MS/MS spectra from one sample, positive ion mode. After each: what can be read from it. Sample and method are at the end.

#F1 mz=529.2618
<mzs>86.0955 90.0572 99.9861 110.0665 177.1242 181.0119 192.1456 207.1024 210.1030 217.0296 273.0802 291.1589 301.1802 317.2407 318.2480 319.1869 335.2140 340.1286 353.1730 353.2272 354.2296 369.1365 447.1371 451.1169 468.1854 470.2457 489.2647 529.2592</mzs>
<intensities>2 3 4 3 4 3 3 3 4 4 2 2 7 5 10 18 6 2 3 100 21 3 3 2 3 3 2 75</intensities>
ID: Ion formula probably C24H42NaO11+. It comes off at 27.3 min.

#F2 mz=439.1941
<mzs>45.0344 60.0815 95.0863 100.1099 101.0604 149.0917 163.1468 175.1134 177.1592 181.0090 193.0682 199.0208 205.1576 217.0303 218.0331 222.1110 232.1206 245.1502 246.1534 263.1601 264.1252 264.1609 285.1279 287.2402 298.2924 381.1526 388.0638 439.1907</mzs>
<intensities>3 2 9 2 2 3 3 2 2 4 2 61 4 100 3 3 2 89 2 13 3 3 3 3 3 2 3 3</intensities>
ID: Ion formula probably C20H32NaO9+. This spectrum alone may not be enough to confirm it. It comes off at 26.3 min.
Fragment ions: 439.1907 precursor | 263.1601 C14H24NaO3+ | 245.1502 C14H22NaO2+ | 205.1576 C14H21O+ | 199.0208 C6H8NaO6+

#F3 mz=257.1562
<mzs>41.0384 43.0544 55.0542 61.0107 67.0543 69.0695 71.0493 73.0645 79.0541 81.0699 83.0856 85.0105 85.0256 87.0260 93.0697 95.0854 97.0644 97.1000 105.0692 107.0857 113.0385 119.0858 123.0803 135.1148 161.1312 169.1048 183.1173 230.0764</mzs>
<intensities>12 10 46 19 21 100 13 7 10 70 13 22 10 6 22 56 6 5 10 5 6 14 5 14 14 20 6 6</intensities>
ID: Ion formula probably C14H25O2S+. It comes off at 26.7 min.
Fragment ions: 169.1048 C10H17S+ (loss of C4H8O2) | 161.1312 C12H17+ (loss of C2H8O2S) | 123.0803 C8H11O+ | 119.0858 C9H11+ | 107.0857 C8H11+ | 105.0692 C8H9+ | 97.1000 C7H13+ | 97.0644 C6H9O+ | 95.0854 C7H11+ | 93.0697 C7H9+ | 87.0260 C4H7S+ | 85.0105 C4H5S+ | 83.0856 C6H11+ | 81.0699 C6H9+ | 79.0541 C6H7+ | 73.0645 C4H9O+ | 71.0493 C4H7O+ | 69.0695 C5H9+ | 67.0543 C5H7+ | 61.0107 C2H5S+ | 55.0542 C4H7+ | 43.0544 C3H7+ | 41.0384 C3H5+

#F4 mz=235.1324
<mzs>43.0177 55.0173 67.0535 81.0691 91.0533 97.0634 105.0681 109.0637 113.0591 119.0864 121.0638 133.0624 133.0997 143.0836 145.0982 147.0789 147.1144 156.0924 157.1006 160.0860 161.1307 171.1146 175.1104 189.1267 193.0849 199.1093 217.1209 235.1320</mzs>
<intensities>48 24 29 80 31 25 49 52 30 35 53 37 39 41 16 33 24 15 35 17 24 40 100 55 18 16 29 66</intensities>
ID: Neutral losses: H2O to 217.1209, CH2O2 to 189.1267, C2H4O2 to 175.1104, C2H2O3 to 161.1307. By mass alone: 160.0860 C9H10N3+, 157.1006 C12H13+, 91.0533 C7H7+, 81.0691 C6H9+, 67.0535 C5H7+, 55.0173 C3H3O+, 43.0177 C2H3O+. It comes off at 27.3 min.

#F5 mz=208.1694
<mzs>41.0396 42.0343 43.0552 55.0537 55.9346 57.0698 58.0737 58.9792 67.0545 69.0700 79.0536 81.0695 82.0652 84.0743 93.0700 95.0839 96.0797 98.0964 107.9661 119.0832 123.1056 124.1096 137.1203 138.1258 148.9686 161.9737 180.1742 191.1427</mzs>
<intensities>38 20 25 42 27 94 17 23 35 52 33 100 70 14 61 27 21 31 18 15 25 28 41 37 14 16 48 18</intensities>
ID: Ion formula probably C13H22NO+. It comes off at 26.6 min.
Fragment ions: 191.1427 C13H19O+ (loss of NH3) | 180.1742 C12H22N+ (loss of CO) | 98.0964 C6H12N+ | 96.0797 C6H10N+ | 93.0700 C7H9+ | 82.0652 C5H8N+ | 81.0695 C6H9+ | 79.0536 C6H7+ | 69.0700 C5H9+ | 67.0545 C5H7+ | 57.0698 C4H9+ | 55.0537 C4H7+ | 42.0343 C2H4N+

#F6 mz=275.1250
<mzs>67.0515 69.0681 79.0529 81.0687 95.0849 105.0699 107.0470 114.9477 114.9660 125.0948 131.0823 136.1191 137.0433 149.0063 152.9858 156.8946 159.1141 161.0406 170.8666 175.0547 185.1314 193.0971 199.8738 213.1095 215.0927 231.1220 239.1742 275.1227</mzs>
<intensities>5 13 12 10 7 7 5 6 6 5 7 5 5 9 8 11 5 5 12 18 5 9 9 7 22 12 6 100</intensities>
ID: By mass alone: 105.0699 C8H9+, 95.0849 C7H11+. It comes off at 27.3 min.

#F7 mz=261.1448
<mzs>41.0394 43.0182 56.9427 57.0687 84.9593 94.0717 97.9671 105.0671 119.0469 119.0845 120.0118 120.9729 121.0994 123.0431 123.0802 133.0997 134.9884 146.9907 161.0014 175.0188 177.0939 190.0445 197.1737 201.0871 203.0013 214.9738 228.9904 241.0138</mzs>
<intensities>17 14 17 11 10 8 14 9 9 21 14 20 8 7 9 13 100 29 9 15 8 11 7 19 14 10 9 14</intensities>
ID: By mass alone: 123.0802 C8H11O+, 119.0845 C9H11+, 43.0182 C2H3O+. It comes off at 26.5 min.

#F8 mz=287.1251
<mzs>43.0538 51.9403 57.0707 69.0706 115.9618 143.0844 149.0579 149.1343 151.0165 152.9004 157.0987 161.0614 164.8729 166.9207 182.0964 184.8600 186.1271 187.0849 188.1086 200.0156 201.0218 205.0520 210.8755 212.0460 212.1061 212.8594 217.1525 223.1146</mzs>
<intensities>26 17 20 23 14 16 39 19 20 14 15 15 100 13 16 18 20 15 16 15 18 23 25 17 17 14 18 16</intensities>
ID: Ion formula probably C15H20NaO4+. Some main peaks are unassigned, so the spectrum may be mixed. It comes off at 27.2 min.

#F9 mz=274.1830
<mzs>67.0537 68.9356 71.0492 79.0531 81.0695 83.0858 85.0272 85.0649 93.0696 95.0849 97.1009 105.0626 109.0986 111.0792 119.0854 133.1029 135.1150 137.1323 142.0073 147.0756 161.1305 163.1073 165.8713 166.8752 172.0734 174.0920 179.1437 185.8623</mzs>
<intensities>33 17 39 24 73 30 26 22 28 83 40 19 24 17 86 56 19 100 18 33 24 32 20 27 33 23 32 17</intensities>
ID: Candidate ion formulas, none certain: C14H28NO2S+ (score 0.77, explains 52%). If right, neutral C14H27NO2S, [M+H]+. Under C14H28NO2S+: assigned ions: 137.1323 C10H17+, 119.0854 C9H11+, 111.0792 C7H11O+, 97.1009 C7H13+, 95.0849 C7H11+, 93.0696 C7H9+, 85.0649 C5H9O+, 85.0272 C4H5O2+, 83.0858 C6H11+, 81.0695 C6H9+, 79.0531 C6H7+, 71.0492 C4H7O+, 67.0537 C5H7+. It comes off at 27.2 min.

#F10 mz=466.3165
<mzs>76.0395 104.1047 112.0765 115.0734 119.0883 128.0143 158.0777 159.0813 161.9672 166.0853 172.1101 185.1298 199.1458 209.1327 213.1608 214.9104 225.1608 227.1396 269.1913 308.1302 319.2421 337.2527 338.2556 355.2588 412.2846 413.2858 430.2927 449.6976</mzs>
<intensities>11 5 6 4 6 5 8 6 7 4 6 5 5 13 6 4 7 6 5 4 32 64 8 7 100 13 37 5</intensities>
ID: [M+H]+ of C26H43NO6; a weak lead is glycocholic acid, CC(CCC(=O)NCC(=O)O)C1CCC2C3C(O)CC4CC(O)CCC4(C)C3CC(O)C12C or something close to it. This spectrum alone may not be enough to confirm it. It comes off at 26.7 min.
Fragment ions: 430.2927 C26H40NO4+ (loss of 2 H2O) | 412.2846 C26H38NO3+ (loss of 3 H2O) | 337.2527 C24H33O+ | 319.2421 C24H31+ | 209.1327 C16H17+ | 166.0853 C9H12NO2+ | 76.0395 C2H6NO2+

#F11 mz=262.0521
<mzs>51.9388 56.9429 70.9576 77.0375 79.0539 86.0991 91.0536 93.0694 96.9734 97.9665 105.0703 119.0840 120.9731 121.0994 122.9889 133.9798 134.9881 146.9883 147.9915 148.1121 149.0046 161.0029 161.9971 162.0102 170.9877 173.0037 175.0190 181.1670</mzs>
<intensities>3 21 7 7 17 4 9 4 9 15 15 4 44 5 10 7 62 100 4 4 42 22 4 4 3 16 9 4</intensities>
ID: Reads as iron adduct ion (FeC12H16NO2+). It comes off at 27.2 min.

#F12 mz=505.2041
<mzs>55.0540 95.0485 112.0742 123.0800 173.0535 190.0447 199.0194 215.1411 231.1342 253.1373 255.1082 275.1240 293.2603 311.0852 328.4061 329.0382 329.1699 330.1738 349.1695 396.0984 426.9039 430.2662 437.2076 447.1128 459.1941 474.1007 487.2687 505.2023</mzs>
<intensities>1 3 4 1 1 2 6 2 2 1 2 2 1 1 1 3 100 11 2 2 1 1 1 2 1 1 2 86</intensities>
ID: Ion formula C24H34NaO10+; adduct and structure open. Another ion of the same compound would help confirm this. It comes off at 26.9 min.

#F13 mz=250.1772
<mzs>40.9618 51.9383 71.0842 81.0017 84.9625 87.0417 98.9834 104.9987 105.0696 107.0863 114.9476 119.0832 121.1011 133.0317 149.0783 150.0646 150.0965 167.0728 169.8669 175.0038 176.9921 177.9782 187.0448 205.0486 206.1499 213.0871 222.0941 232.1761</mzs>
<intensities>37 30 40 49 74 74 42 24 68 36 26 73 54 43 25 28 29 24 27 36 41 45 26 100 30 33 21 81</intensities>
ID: No annotation. It comes off at 27.1 min.

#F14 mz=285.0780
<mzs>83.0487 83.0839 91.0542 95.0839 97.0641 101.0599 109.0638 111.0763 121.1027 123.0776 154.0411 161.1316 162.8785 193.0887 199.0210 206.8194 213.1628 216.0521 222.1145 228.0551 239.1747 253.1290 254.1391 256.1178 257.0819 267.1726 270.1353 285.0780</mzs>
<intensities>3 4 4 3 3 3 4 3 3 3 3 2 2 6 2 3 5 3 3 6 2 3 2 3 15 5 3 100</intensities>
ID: Neutral losses: CO to 257.0819. By mass alone: 161.1316 C12H17+, 101.0599 C5H9O2+, 91.0542 C7H7+. It comes off at 27.0 min.

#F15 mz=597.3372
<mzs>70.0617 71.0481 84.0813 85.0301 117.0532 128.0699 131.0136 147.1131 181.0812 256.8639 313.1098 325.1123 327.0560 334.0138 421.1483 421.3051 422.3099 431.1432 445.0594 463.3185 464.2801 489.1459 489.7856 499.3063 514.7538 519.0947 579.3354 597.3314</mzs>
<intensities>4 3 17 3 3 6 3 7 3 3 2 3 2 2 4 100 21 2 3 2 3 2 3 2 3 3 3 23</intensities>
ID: Neutral losses: C6H8O6 to 421.3051. By mass alone: 84.0813 C5H10N+. It comes off at 27.1 min.

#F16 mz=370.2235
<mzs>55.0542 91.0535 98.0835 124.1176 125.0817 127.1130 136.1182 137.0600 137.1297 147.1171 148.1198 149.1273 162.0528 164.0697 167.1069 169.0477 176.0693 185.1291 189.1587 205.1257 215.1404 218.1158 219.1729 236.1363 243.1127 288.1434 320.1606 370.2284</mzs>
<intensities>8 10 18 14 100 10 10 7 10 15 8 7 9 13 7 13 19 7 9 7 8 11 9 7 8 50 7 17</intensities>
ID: Ion formula probably C20H28N5O2+. It comes off at 26.8 min.
Fragment ions: 288.1434 C14H18N5O2+ (loss of C6H10) | 243.1127 C14H15N2O2+ | 219.1729 C15H23O+ | 218.1158 C11H14N4O+• | 189.1587 C9H21N2O2+ | 176.0693 C10H10NO2+ | 167.1069 C10H15O2+ | 164.0697 C9H10NO2+ | 149.1273 C6H17N2O2+ | 147.1171 C11H15+ | 137.0600 C8H9O2+ | 125.0817 C5H9N4+ | 91.0535 C7H7+ | 55.0542 C4H7+

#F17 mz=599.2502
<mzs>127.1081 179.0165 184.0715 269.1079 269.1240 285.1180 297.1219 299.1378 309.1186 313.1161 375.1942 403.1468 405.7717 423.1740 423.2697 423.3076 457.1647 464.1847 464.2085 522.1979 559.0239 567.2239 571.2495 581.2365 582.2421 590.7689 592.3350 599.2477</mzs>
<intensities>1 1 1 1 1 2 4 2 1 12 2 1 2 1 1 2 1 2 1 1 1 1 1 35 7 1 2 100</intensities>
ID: C33H35N4O7+; most likely C33H34N4O7 as [M+H]+. No structure assigned. It comes off at 27.2 min.
Fragment ions: 599.2477 precursor | 581.2365 C33H33N4O6+ (loss of H2O) | 464.1847 C30H26NO4+ | 375.1942 C25H27O3+ | 313.1161 C17H17N2O4+ | 299.1378 C17H19N2O3+ | 297.1219 C17H17N2O3+ | 285.1180 C11H17N4O5+

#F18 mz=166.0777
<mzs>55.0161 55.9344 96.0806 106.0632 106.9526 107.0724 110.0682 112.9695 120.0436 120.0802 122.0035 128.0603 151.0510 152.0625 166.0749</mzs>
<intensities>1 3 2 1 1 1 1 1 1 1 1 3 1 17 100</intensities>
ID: Unassigned. It comes off at 26.4 min.

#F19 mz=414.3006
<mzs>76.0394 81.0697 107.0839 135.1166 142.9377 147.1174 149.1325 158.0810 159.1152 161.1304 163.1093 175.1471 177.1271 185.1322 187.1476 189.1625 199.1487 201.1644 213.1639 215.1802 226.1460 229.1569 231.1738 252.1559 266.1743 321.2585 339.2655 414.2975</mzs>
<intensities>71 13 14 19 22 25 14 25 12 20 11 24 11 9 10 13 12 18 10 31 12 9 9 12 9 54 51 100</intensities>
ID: Ion formula C26H40NO3+; adduct and structure open. It comes off at 26.5 min.
Fragment ions: 414.2975 precursor | 321.2585 C24H33+ (loss of C2H7NO3) | 266.1743 C15H24NO3+ | 231.1738 C16H23O+ | 213.1639 C16H21+ | 189.1625 C14H21+ | 187.1476 C14H19+ | 185.1322 C14H17+ | 177.1271 C12H17O+ | 175.1471 C13H19+ | 158.0810 C7H12NO3+ | 149.1325 C11H17+ | 147.1174 C11H15+ | 135.1166 C10H15+ | 81.0697 C6H9+ | 76.0394 C2H6NO2+
Ranked candidates for C26H41NO4 [M+H-H2O]+: CC(CCC(=O)NCC(=O)O)C1CCC2C3CC=C4CC(O)CCC4(C)C3CCC12C 30% | none of these 70%

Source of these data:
Organism or sample type: Homo sapiens
Instrument: 6545 Q-TOF LC/MS
Dataset: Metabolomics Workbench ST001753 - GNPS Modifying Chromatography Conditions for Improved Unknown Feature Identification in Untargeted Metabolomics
